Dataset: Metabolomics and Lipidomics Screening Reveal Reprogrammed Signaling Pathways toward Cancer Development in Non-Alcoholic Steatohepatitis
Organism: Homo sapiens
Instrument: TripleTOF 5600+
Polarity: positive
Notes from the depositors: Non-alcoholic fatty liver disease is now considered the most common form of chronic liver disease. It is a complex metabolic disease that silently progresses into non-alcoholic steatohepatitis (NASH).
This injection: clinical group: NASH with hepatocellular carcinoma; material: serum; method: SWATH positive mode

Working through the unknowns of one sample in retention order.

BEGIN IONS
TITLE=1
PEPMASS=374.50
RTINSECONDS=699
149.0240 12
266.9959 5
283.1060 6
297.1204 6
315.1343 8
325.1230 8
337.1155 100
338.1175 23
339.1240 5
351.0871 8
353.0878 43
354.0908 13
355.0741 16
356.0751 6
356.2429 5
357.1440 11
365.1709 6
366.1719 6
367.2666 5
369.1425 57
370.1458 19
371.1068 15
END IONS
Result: Likely siloxane background ion. This scan alone may not settle the call.

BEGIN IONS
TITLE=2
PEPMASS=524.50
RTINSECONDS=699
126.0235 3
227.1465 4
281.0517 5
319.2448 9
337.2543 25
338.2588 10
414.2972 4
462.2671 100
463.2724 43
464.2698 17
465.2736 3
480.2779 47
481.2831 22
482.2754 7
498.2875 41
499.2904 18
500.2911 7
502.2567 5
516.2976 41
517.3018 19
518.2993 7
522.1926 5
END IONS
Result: Likely siloxane background ion. This scan alone may not settle the call.

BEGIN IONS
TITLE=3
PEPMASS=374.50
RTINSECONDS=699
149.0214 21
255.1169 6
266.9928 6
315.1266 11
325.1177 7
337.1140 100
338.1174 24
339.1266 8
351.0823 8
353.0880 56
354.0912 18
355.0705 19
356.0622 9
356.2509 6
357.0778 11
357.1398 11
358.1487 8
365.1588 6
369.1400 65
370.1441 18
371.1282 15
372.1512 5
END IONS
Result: Likely siloxane background ion. This scan alone may not settle the call.

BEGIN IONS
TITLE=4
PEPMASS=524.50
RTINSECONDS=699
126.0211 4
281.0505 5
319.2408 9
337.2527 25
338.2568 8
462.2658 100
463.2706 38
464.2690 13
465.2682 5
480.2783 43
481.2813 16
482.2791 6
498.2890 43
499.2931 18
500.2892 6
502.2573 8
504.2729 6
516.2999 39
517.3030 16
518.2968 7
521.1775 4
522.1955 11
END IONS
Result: Likely siloxane background ion. This scan alone may not settle the call.

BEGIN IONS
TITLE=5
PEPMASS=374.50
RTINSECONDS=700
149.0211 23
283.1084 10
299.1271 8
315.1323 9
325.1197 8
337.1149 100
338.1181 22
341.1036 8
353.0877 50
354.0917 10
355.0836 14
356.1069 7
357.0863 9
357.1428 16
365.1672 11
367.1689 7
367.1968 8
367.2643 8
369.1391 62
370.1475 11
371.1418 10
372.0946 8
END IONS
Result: Likely siloxane background ion. This scan alone may not settle the call.

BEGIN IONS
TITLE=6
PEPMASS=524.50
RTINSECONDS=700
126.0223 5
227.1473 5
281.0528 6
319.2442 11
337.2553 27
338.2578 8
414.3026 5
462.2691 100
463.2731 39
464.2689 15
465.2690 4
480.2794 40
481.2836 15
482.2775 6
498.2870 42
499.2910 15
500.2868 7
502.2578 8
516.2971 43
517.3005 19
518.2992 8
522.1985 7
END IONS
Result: Likely siloxane background ion. This scan alone may not settle the call.

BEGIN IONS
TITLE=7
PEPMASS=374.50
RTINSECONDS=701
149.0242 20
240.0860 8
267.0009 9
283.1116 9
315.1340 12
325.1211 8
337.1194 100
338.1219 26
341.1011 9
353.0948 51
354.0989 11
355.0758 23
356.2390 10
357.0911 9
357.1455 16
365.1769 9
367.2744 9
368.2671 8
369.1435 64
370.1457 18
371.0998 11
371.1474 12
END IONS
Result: Likely siloxane background ion. This scan alone may not settle the call.

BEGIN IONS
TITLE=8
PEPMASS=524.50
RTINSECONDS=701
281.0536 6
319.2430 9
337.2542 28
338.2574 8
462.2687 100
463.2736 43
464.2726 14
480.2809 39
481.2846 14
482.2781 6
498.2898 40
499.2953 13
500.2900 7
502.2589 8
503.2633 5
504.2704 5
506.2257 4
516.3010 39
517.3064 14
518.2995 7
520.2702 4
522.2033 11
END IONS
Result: Likely siloxane background ion. This scan alone may not settle the call.
